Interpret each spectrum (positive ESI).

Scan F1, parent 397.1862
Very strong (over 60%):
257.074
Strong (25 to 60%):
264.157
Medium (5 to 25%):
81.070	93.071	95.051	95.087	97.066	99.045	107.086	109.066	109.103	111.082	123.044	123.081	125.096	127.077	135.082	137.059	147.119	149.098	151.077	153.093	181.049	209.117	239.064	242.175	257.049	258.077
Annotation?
Low-mass fragments fit 125.096 C8H13O+, 123.081 C8H11O+, 123.044 C7H7O2+, 107.086 C8H11+, 99.045 C5H7O2+, 81.070 C6H9+. Formula: undetermined. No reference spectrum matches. Retention time: 3.2 min.

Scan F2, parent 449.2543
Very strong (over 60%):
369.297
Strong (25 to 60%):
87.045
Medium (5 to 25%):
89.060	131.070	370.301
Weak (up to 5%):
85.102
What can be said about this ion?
Likely 2-[2-(2-tetradecoxyethoxy)ethoxy]ethyl hydrogen sulfate, CCCCCCCCCCCCCCOCCOCCOCCOS(=O)(=O)O or a close isomer (C20H42O7S, [M+Na]+). Likely class: Organic sulfuric acids and derivatives. Retention time: 6.1 min.
Candidates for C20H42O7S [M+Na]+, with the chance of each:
- 2-[2-(2-tetradecoxyethoxy)ethoxy]ethyl hydrogen sulfate, CCCCCCCCCCCCCCOCCOCCOCCOS(=O)(=O)O (0.76)
- none of these (0.24)
Annotated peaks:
- 85.102: C6H13+
- 87.045: C4H7O2+
- 89.060: C4H9O2+
- 131.070: C6H11O3+
- 369.297: C20H42NaO4+ (loss of SO3)

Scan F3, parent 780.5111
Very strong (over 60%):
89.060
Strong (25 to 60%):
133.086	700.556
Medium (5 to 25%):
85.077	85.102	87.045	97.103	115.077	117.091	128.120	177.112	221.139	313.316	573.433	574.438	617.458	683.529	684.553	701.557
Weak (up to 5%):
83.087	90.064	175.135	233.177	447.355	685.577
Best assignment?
Tentative composition C36H78NO14S+. This scan alone may not settle the call. Retention time: 6.7 min.
Candidates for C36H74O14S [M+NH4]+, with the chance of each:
- CCCCCCCCCCCCCCCCOCCOCCOCCOCCOCCOCCOCCOCCOCCOCCOS(=O)(=O)O (0.31)
- none of these (0.69)
Annotated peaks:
- 85.102: C6H13+
- 87.045: C4H7O2+
- 89.060: C4H9O2+
- 117.091: C6H13O2+
- 133.086: C6H13O3+
- 177.112: C8H17O4+
- 221.139: C10H21O5+
- 683.529: C36H75O11+ (loss of H3NO3S)

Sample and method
Listed for the study as a whole: Homo sapiens, environmental samples
MS platform: Orbitrap (Q-Exactive)
Preparation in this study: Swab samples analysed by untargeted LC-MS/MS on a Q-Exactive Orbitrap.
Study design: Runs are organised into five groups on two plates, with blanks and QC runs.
Material: swab
